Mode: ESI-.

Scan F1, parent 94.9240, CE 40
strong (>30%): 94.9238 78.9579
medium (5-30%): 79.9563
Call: Reads as inorganic or metal-containing ion. A better scan would help confirm this. Confidence 0.78. RT 7.9 min.

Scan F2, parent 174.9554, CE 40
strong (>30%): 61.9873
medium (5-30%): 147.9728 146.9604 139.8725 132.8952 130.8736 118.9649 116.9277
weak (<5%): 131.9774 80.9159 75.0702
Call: Reads as inorganic or metal-containing ion. Confidence 0.80. The spectrum may be mixed. RT 7.7 min.

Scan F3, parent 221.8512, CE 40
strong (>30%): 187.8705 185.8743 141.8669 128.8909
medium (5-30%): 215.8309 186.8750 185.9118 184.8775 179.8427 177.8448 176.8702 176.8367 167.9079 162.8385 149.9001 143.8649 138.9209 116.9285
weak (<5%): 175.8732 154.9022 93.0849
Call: Reads as inorganic or metal-containing ion. Confidence 0.80. RT 7.9 min.

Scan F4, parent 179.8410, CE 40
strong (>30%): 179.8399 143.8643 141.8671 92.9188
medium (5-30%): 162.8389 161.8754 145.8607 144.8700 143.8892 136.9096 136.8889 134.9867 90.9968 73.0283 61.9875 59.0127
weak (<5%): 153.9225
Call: Reads as inorganic or metal-containing ion. Confidence 0.80. RT 7.9 min.

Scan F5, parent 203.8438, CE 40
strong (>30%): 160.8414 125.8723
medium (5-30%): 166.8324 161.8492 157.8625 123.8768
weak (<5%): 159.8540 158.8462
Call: Reads as inorganic or metal-containing ion. Confidence 0.80. RT 7.8 min.

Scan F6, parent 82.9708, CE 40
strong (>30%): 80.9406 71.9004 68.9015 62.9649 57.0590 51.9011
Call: Reads as inorganic or metal-containing ion. Confidence 0.65. RT 7.8 min.

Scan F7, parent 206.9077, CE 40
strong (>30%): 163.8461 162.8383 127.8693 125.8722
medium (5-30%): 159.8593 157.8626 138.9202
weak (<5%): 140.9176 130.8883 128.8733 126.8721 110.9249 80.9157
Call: Reads as inorganic or metal-containing ion. Confidence 0.80. RT 7.9 min.

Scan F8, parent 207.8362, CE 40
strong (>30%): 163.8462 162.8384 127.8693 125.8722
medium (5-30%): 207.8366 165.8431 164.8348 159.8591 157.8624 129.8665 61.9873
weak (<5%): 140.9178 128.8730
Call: Reads as inorganic or metal-containing ion. Confidence 0.80. RT 7.8 min.

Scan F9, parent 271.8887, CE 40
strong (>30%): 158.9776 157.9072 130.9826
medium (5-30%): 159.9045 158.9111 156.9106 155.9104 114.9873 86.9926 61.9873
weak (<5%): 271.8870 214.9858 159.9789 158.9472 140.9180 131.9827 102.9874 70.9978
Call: Reads as inorganic or metal-containing ion. Confidence 0.80. RT 7.7 min.

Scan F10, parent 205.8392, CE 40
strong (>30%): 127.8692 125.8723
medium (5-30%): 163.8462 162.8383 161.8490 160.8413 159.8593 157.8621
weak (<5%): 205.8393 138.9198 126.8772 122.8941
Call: Reads as inorganic or metal-containing ion. Confidence 0.80. RT 7.9 min.

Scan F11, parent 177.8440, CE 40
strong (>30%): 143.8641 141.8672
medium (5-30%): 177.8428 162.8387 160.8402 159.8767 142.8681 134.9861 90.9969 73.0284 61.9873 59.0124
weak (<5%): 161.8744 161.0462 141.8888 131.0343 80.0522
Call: Reads as inorganic or metal-containing ion. Confidence 0.80. RT 7.9 min.

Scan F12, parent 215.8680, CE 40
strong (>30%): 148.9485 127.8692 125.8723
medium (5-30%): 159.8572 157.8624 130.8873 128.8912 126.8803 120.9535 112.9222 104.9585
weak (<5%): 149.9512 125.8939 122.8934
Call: Reads as inorganic or metal-containing ion. Confidence 0.80. RT 7.9 min.

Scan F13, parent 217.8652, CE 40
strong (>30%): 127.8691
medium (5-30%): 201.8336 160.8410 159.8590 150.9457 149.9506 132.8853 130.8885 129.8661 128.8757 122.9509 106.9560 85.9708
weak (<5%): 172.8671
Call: Reads as inorganic or metal-containing ion. Confidence 0.80. RT 7.8 min.

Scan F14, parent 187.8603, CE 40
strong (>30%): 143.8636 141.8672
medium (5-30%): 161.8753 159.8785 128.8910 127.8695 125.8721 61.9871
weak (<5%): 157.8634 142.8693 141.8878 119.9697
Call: Reads as inorganic or metal-containing ion. Confidence 0.80. RT 7.9 min.

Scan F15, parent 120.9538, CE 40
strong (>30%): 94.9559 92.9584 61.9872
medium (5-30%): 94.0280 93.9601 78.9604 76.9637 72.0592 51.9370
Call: Reads as inorganic or metal-containing ion. Confidence 0.80. RT 7.9 min.

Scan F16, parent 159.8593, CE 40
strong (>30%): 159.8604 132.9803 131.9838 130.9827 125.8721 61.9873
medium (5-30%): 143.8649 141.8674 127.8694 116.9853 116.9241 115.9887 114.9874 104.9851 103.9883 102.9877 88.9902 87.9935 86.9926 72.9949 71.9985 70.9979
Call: Reads as inorganic or metal-containing ion. Confidence 0.80. The spectrum may be mixed. RT 7.8 min.

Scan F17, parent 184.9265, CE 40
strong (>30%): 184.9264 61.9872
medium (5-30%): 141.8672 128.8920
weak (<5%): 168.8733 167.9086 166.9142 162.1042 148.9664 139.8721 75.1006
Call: Reads as inorganic or metal-containing ion. Confidence 0.80. RT 7.9 min.

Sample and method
Species: Homo sapiens
Mass spectrometer: Thermo Orbitrap Exploris 120
Sample: method: negative ion mode, C18; material: whole blood; chromatography: Reversed phase; ACQUITY UPLC BEH C18 (100 x 2.1mm,1.7um)
Data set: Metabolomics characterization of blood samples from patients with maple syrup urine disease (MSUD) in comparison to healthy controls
